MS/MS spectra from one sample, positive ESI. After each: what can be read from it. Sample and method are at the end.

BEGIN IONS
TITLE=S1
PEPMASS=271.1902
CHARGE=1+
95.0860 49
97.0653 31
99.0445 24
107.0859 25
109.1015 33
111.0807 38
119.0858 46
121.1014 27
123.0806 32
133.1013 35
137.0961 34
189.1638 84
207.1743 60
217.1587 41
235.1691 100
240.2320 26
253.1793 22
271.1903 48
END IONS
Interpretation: Ion C15H27O4+, likely [M+H]+ of C15H26O4; structure open. RT = 8.6 min.
Peaks: m/z 95.0860 C7H11+ (C8H16O4 lost); m/z 97.0653 C6H9O+ (C9H18O3 lost); m/z 99.0445 C5H7O2+ (C10H20O2 lost); m/z 107.0859 C8H11+ (C7H16O4 lost); m/z 109.1015 C8H13+ (C7H14O4 lost); m/z 111.0807 C7H11O+ (C8H16O3 lost); m/z 119.0858 C9H11+ (C6H16O4 lost); m/z 189.1638 C14H21+ (CH6O4 lost); m/z 207.1743 C14H23O+ (CH2O2 + H2O lost); m/z 217.1587 C15H21O+ (3 H2O lost); m/z 235.1691 C15H23O2+ (2 H2O lost); m/z 271.1903 precursor

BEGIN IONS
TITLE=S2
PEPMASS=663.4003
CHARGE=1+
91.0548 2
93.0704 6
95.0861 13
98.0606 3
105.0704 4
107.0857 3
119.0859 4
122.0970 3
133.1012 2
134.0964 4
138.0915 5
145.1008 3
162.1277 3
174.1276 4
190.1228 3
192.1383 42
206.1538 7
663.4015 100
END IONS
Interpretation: By mass alone: 162.1277 C11H16N+, 138.0915 C8H12NO+, 134.0964 C9H12N+, 122.0970 C8H12N+, 119.0859 C9H11+, 107.0857 C8H11+, 105.0704 C8H9+, 98.0606 C5H8NO+, 95.0861 C7H11+, 93.0704 C7H9+, 91.0548 C7H7+. RT = 8.8 min

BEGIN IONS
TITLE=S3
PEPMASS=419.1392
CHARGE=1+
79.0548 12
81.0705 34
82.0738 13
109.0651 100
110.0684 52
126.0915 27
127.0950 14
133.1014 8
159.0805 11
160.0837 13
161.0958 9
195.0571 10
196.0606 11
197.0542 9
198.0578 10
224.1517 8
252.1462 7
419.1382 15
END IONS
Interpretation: By mass alone: 159.0805 C11H11O+, 126.0915 C7H12NO+, 109.0651 C7H9O+, 81.0705 C6H9+, 79.0548 C6H7+. RT = 8.8 min

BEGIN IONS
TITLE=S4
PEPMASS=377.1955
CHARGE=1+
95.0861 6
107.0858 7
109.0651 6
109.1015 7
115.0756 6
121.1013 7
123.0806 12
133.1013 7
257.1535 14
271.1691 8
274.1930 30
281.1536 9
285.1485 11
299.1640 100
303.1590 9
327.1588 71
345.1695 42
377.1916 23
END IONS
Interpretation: Ion C21H29O6+, likely [M+H]+ of C21H28O6; structure open. RT = 8.8 min

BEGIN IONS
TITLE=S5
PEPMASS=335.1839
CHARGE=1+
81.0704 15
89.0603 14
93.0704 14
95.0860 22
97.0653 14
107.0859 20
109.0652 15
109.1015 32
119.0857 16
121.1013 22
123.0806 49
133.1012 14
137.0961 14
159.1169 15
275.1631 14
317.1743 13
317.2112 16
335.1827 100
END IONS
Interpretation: Ion C17H28NaO5+, likely [M+Na]+ of C17H28O5; structure open. RT = 8.8 min.
Peaks: m/z 81.0704 C6H9+; m/z 93.0704 C7H9+; m/z 95.0860 C7H11+; m/z 97.0653 C6H9O+; m/z 107.0859 C8H11+; m/z 109.0652 C7H9O+; m/z 109.1015 C8H13+; m/z 119.0857 C9H11+; m/z 159.1169 C12H15+ (C5H13NaO5 lost); m/z 275.1631 C15H24NaO3+ (C2H4O2 lost); m/z 317.1743 C17H26NaO4+ (H2O lost); m/z 335.1827 precursor

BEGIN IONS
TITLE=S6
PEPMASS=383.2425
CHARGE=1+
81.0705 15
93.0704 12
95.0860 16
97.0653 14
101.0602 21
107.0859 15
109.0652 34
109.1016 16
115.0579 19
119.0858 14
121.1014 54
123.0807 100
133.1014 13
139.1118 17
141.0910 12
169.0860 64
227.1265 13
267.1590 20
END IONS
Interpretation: Ion C21H35O6+, likely [M+H]+ of C21H34O6; structure open. RT = 8.9 min.
Peaks: m/z 81.0705 C6H9+; m/z 93.0704 C7H9+; m/z 95.0860 C7H11+; m/z 97.0653 C6H9O+; m/z 101.0602 C5H9O2+; m/z 107.0859 C8H11+; m/z 109.0652 C7H9O+; m/z 109.1016 C8H13+; m/z 119.0858 C9H11+; m/z 139.1118 C9H15O+; m/z 141.0910 C8H13O2+; m/z 169.0860 C9H13O3+; m/z 267.1590 C15H23O4+ (C6H12O2 lost)

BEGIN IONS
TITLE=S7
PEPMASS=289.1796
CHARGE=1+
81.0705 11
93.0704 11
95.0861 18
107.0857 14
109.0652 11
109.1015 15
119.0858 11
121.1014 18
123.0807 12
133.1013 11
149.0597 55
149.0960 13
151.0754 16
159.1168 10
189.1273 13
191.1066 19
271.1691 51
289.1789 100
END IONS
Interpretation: Losses from the precursor: H2O to 271.1691. By mass alone: 159.1168 C12H15+, 119.0858 C9H11+, 109.1015 C8H13+, 109.0652 C7H9O+, 107.0857 C8H11+, 95.0861 C7H11+, 93.0704 C7H9+, 81.0705 C6H9+. RT = 8.9 min

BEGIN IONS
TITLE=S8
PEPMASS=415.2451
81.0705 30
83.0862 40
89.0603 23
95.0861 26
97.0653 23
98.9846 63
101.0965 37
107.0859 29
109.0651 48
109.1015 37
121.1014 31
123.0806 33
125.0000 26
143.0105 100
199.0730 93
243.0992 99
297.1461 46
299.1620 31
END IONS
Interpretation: [M+H]+ of C18H39O8P; best candidate, uncertain: bis(2-butoxyethyl) 2-(3-hydroxybutoxy)ethyl phosphate, CCCCOCCOP(=O)(OCCOCCCC)OCCOCCC(C)O. Class: Organic phosphoric acids and derivatives. RT = 9.0 min.
Structure candidates for C18H39O8P [M+H]+, most likely first: bis(2-butoxyethyl) 2-(3-hydroxybutoxy)ethyl phosphate, CCCCOCCOP(=O)(OCCOCCCC)OCCOCCC(C)O: 55%; bis(2-butoxyethyl) 2-(4-hydroxybutoxy)ethyl phosphate, CCCCOCCOP(=O)(OCCOCCCC)OCCOCCCCO: 10%; bis(2-butoxyethyl) 2-(1-hydroxybutoxy)ethyl phosphate, CCCCOCCOP(=O)(OCCOCCCC)OCCOC(O)CCC: 5%; bis(2-butoxyethyl) 2-(2-hydroxybutoxy)ethyl phosphate, CCCCOCCOP(=O)(OCCOCCCC)OCCOCC(O)CC (in silico): 4%; not listed: 26%
Peaks: m/z 81.0705 C6H9+; m/z 83.0862 C6H11+; m/z 89.0603 C4H9O2+; m/z 95.0861 C7H11+; m/z 97.0653 C6H9O+; m/z 98.9846 H4O4P+; m/z 101.0965 C6H13O+; m/z 107.0859 C8H11+; m/z 109.0651 C7H9O+; m/z 109.1015 C8H13+; m/z 125.0000 C2H6O4P+; m/z 143.0105 C2H8O5P+; m/z 199.0730 C6H16O5P+; m/z 243.0992 C8H20O6P+ (C10H20O2 lost); m/z 297.1461 C12H26O6P+ (C6H14O2 lost); m/z 299.1620 C12H28O6P+ (C6H12O2 lost)

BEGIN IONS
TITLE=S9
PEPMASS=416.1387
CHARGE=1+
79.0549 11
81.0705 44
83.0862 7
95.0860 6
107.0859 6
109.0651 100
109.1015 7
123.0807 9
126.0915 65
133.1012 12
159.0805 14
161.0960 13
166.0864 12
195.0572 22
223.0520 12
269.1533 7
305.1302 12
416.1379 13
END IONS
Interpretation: Tentative composition C20H28Cl2NO4+. RT = 9.1 min.
Peaks: m/z 79.0549 C6H7+; m/z 81.0705 C6H9+; m/z 83.0862 C6H11+; m/z 95.0860 C7H11+; m/z 107.0859 C8H11+; m/z 109.0651 C7H9O+; m/z 109.1015 C8H13+; m/z 126.0915 C7H12NO+; m/z 159.0805 C11H11O+; m/z 161.0960 C11H13O+; m/z 166.0864 C9H12NO2+; m/z 195.0572 C11H12ClO+; m/z 223.0520 C12H12ClO2+ (C8H16ClNO2 lost); m/z 305.1302 C18H22ClO2+ (C2H6ClNO2 lost); m/z 416.1379 precursor

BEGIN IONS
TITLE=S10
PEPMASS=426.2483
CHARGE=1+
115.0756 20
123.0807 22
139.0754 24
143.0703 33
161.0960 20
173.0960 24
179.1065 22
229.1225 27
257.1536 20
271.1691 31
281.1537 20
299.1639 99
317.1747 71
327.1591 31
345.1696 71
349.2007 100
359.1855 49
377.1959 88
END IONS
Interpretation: Ion C22H36NO7+, likely [M+NH4]+ of C22H32O7; structure open. RT = 9.1 min.
Peaks: m/z 115.0756 C6H11O2+; m/z 139.0754 C8H11O2+; m/z 143.0703 C7H11O3+; m/z 161.0960 C11H13O+; m/z 173.0960 C12H13O+; m/z 179.1065 C11H15O2+; m/z 229.1225 C15H17O2+ (C7H19NO5 lost); m/z 281.1537 C19H21O2+ (C3H15NO5 lost); m/z 317.1747 C19H25O4+ (C3H11NO3 lost); m/z 327.1591 C20H23O4+ (C2H13NO3 lost); m/z 345.1696 C20H25O5+ (C2H11NO2 lost); m/z 359.1855 C21H27O5+ (CH9NO2 lost); m/z 377.1959 C21H29O6+ (CH7NO lost)

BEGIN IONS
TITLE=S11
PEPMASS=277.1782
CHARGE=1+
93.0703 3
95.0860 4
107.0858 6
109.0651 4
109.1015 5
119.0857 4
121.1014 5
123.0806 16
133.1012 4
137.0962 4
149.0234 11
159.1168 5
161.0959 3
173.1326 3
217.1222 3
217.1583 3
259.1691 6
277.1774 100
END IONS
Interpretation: Tentative composition C15H26NaO3+. Another ion of the same compound would help confirm this. RT = 9.1 min.
Peaks: m/z 93.0703 C7H9+ (C8H17NaO3 lost); m/z 95.0860 C7H11+ (C8H15NaO3 lost); m/z 107.0858 C8H11+ (C7H15NaO3 lost); m/z 109.0651 C7H9O+ (C8H17NaO2 lost); m/z 109.1015 C8H13+ (C7H13NaO3 lost); m/z 119.0857 C9H11+ (C6H15NaO3 lost); m/z 159.1168 C12H15+ (C3H11NaO3 lost); m/z 173.1326 C13H17+ (C2H9NaO3 lost); m/z 277.1774 precursor

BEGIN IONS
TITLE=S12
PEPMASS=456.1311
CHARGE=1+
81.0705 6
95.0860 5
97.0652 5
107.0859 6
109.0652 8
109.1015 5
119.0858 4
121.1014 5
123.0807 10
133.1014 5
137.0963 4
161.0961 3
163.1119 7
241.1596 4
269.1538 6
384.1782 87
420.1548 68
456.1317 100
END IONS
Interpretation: Ion C20H29Cl2NNaO5+, likely [M+Na]+ of C20H29Cl2NO5; structure open. RT = 9.1 min

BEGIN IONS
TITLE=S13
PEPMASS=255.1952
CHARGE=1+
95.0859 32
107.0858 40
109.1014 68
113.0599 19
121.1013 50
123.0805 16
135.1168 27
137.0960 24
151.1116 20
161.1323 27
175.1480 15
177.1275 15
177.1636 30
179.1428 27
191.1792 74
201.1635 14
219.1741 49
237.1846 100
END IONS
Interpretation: The ion is C15H27O3+. RT = 9.1 min.
Peaks: m/z 95.0859 C7H11+ (C8H16O3 lost); m/z 107.0858 C8H11+ (C7H16O3 lost); m/z 109.1014 C8H13+ (C7H14O3 lost); m/z 113.0599 C6H9O2+ (C9H18O lost); m/z 135.1168 C10H15+ (C5H12O3 lost); m/z 151.1116 C10H15O+ (C5H12O2 lost); m/z 161.1323 C12H17+ (C3H10O3 lost); m/z 175.1480 C13H19+ (C2H8O3 lost); m/z 177.1275 C12H17O+ (C3H10O2 lost); m/z 177.1636 C13H21+ (C2H6O3 lost); m/z 179.1428 C12H19O+ (C3H8O2 lost); m/z 191.1792 C14H23+ (CH2O2 + H2O lost); m/z 201.1635 C15H21+ (3 H2O lost); m/z 219.1741 C15H23O+ (2 H2O lost)

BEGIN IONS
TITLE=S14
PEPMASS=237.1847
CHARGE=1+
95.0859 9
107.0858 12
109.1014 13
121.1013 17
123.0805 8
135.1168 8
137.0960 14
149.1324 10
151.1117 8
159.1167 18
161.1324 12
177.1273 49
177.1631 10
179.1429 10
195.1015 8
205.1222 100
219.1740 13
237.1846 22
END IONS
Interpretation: The ion is C15H25O2+. RT = 9.1 min.
Peaks: m/z 95.0859 C7H11+ (C8H14O2 lost); m/z 107.0858 C8H11+ (C7H14O2 lost); m/z 109.1014 C8H13+ (C7H12O2 lost); m/z 135.1168 C10H15+ (C5H10O2 lost); m/z 149.1324 C11H17+ (C4H8O2 lost); m/z 151.1117 C10H15O+ (C5H10O lost); m/z 159.1167 C12H15+ (C3H10O2 lost); m/z 161.1324 C12H17+ (C3H8O2 lost); m/z 177.1273 C12H17O+ (C3H8O lost); m/z 179.1429 C12H19O+ (C3H6O lost); m/z 237.1846 precursor

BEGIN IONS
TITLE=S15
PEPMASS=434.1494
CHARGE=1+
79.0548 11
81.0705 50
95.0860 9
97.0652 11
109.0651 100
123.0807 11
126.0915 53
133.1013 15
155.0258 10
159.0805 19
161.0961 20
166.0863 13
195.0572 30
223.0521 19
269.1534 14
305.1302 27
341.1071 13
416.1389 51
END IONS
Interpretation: Ion C20H30Cl2NO5+, likely [M+H]+ of C20H29Cl2NO5; structure open. RT = 9.2 min.
Peaks: m/z 79.0548 C6H7+; m/z 81.0705 C6H9+; m/z 95.0860 C7H11+; m/z 97.0652 C6H9O+; m/z 109.0651 C7H9O+; m/z 126.0915 C7H12NO+; m/z 155.0258 C8H8ClO+; m/z 159.0805 C11H11O+; m/z 161.0961 C11H13O+; m/z 166.0863 C9H12NO2+; m/z 195.0572 C11H12ClO+; m/z 223.0521 C12H12ClO2+; m/z 269.1534 C18H21O2+ (C2H9Cl2NO3 lost); m/z 341.1071 C18H23Cl2O2+ (C2H7NO3 lost); m/z 416.1389 C20H28Cl2NO4+ (H2O lost)

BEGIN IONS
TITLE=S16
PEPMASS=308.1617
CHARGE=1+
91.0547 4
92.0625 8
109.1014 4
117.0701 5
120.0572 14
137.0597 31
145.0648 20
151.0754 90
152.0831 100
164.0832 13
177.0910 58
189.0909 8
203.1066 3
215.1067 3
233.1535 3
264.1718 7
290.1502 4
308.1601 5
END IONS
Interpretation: By mass alone: 145.0648 C10H9O+. Ranked ion formulas (unconfirmed): C13H27NO5P+ 0.14. RT = 9.3 min

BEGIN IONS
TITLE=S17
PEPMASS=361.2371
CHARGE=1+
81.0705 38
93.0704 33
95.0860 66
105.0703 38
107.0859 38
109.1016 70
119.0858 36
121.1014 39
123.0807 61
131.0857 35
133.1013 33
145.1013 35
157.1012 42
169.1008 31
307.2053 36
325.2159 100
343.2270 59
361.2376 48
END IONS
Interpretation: The ion is C22H33O4+. RT = 9.3 min.
Peaks: m/z 81.0705 C6H9+; m/z 93.0704 C7H9+; m/z 95.0860 C7H11+; m/z 105.0703 C8H9+; m/z 107.0859 C8H11+; m/z 109.1016 C8H13+; m/z 119.0858 C9H11+; m/z 131.0857 C10H11+; m/z 157.1012 C12H13+; m/z 169.1008 C13H13+ (C9H20O4 lost); m/z 343.2270 C22H31O3+ (H2O lost); m/z 361.2376 precursor

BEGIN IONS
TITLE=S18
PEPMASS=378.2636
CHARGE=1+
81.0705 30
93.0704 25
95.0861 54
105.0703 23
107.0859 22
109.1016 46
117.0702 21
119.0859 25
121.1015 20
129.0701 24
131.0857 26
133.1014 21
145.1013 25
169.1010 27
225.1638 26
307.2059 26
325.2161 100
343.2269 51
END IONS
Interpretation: The ion is C22H36NO4+. RT = 9.3 min.
Peaks: m/z 81.0705 C6H9+; m/z 93.0704 C7H9+; m/z 95.0861 C7H11+; m/z 105.0703 C8H9+; m/z 107.0859 C8H11+; m/z 109.1016 C8H13+; m/z 117.0702 C9H9+; m/z 119.0859 C9H11+; m/z 129.0701 C10H9+; m/z 131.0857 C10H11+; m/z 169.1010 C13H13+; m/z 307.2059 C22H27O+ (H9NO3 lost); m/z 343.2269 C22H31O3+ (H2O + NH3 lost)

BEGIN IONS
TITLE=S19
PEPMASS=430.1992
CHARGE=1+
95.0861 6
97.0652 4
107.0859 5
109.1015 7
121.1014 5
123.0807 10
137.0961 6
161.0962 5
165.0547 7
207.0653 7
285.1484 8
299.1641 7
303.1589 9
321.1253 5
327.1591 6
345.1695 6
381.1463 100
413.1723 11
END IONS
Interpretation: By mass alone: 109.1015 C8H13+, 107.0859 C8H11+, 95.0861 C7H11+. RT = 9.4 min

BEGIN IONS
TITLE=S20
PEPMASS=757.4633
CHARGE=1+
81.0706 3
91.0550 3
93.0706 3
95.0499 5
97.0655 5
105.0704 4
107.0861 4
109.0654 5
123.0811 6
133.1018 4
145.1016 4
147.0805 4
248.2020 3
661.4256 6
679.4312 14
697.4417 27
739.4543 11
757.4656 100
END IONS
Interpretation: Ion C42H65N2O10+, likely [M+H]+ of C42H64N2O10; structure open. RT = 9.5 min.
Peaks: m/z 81.0706 C6H9+; m/z 91.0550 C7H7+; m/z 93.0706 C7H9+; m/z 95.0499 C6H7O+; m/z 97.0655 C6H9O+; m/z 105.0704 C8H9+; m/z 107.0861 C8H11+; m/z 109.0654 C7H9O+; m/z 147.0805 C10H11O+; m/z 248.2020 C16H26NO+; m/z 679.4312 C37H61NO10+•; m/z 739.4543 C42H63N2O9+ (H2O lost); m/z 757.4656 precursor

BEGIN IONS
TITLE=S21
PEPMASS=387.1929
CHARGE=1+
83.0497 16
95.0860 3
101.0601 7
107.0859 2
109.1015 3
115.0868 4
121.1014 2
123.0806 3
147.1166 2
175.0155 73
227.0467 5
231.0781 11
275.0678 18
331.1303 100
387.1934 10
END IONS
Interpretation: Tentative composition C21H27N2O5+. RT = 9.5 min.
Peaks: m/z 83.0497 C5H7O+; m/z 101.0601 C5H9O2+; m/z 115.0868 C5H11N2O+; m/z 227.0467 C12H7N2O3+ (C9H20O2 lost); m/z 231.0781 C12H11N2O3+ (C9H16O2 lost); m/z 275.0678 C13H11N2O5+ (C8H16 lost); m/z 331.1303 C17H19N2O5+ (C4H8 lost); m/z 387.1934 precursor

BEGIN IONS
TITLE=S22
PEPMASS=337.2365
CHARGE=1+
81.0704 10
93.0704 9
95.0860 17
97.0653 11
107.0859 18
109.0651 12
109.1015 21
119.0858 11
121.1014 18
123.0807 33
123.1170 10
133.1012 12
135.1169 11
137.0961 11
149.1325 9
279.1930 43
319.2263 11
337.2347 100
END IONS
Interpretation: Losses from the precursor: H2O to 319.2263. By mass alone: 149.1325 C11H17+, 135.1169 C10H15+, 123.1170 C9H15+, 119.0858 C9H11+, 109.1015 C8H13+, 109.0651 C7H9O+, 107.0859 C8H11+, 97.0653 C6H9O+, 95.0860 C7H11+, 93.0704 C7H9+, 81.0704 C6H9+. RT = 9.5 min

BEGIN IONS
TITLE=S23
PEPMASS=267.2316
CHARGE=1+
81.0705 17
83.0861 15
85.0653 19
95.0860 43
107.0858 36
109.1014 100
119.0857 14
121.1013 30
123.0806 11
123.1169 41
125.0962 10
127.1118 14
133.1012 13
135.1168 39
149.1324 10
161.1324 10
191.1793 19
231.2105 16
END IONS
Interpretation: Ion C17H31O2+, likely [M+H]+ of C17H30O2; structure open. RT = 9.5 min.
Peaks: m/z 81.0705 C6H9+ (C11H22O2 lost); m/z 83.0861 C6H11+ (C11H20O2 lost); m/z 85.0653 C5H9O+ (C12H22O lost); m/z 95.0860 C7H11+ (C10H20O2 lost); m/z 107.0858 C8H11+ (C9H20O2 lost); m/z 109.1014 C8H13+ (C9H18O2 lost); m/z 119.0857 C9H11+ (C8H20O2 lost); m/z 123.1169 C9H15+ (C8H16O2 lost); m/z 125.0962 C8H13O+ (C9H18O lost); m/z 127.1118 C8H15O+ (C9H16O lost); m/z 135.1168 C10H15+ (C7H16O2 lost); m/z 149.1324 C11H17+ (C6H14O2 lost); m/z 191.1793 C14H23+ (C3H8O2 lost); m/z 231.2105 C17H27+ (2 H2O lost)

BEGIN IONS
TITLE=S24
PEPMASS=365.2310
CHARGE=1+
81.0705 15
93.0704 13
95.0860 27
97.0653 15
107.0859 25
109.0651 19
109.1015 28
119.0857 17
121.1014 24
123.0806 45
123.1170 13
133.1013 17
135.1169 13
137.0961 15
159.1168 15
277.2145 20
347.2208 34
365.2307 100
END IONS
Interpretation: Losses from the precursor: H2O to 347.2208. By mass alone: 159.1168 C12H15+, 135.1169 C10H15+, 123.1170 C9H15+, 119.0857 C9H11+, 109.1015 C8H13+, 109.0651 C7H9O+, 107.0859 C8H11+, 97.0653 C6H9O+, 95.0860 C7H11+, 93.0704 C7H9+, 81.0705 C6H9+. RT = 9.5 min

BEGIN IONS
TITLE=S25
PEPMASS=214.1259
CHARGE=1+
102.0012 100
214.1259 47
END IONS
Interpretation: Likely Octhilinone, CCCCCCCCn1sccc1=O (C11H19NOS, [M+H]+). A better scan would help confirm this. RT = 9.6 min.
Structure candidates for C11H19NOS [M+H]+, most likely first: Octhilinone, CCCCCCCCn1sccc1=O: 88%; not listed: 12%
Peaks: m/z 102.0012 C3H4NOS+ (C8H16 lost); m/z 214.1259 precursor

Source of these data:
Source given for the study: environmental samples
Mass spectrometer: Q Exactive
Material: seawater dissolved organic matter
Extract: PPL solid-phase extraction
Study: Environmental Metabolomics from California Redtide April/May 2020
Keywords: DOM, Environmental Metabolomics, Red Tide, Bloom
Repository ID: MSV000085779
